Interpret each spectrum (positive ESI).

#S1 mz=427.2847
181.0497 : 16 (C9H9O4+)
205.0862 : 31 (C12H13O3+)
223.0968 : 100 (C12H15O4+)
309.2419 : 1
427.2844 : 3 (C27H39O4+ (precursor))
Tentative composition C27H39O4+. It comes off at 9.7 min.
Ranked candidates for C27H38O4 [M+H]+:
0.22 CCCC(=O)c1c(O)c(C)c2c(c1O)CC1CCC(C)=CCC(C)(C)C=CCC1(C)O2
0.78 something else

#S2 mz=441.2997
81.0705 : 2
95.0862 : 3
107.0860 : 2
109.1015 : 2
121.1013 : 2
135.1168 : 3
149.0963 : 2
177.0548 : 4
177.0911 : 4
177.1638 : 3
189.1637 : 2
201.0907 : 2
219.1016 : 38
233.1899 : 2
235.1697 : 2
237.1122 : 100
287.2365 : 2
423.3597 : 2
Tentative composition C21H46O7P+. This spectrum alone may not be enough to confirm it. It comes off at 10.4 min.

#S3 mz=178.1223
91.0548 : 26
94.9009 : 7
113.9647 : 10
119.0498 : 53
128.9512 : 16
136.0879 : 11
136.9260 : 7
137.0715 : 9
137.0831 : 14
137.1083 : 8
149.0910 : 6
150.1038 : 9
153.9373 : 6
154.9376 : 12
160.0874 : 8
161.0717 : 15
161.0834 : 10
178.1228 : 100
C11H16NO+; most likely C11H15NO as [M+H]+. No structure assigned. It comes off at 14.1 min.

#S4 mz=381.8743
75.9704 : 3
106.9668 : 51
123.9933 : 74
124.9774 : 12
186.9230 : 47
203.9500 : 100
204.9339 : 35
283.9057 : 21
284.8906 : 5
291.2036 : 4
Likely inorganic or metal-containing ion. It comes off at 0.8 min.

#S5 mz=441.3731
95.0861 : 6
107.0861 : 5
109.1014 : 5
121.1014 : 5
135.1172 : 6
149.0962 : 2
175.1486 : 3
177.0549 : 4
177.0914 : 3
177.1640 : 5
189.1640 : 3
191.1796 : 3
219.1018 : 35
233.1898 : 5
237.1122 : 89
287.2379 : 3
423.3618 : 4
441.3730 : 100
Tentative composition C30H49O2+. Much of the strong signal is not assigned to this ion. It comes off at 10.4 min.

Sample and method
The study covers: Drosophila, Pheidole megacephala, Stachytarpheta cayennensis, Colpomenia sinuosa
MS platform: Q Exactive
Latitude and longitude as deposited: 21.64 N, 158.06 W
Extract: methanol-water (7:3)
Method: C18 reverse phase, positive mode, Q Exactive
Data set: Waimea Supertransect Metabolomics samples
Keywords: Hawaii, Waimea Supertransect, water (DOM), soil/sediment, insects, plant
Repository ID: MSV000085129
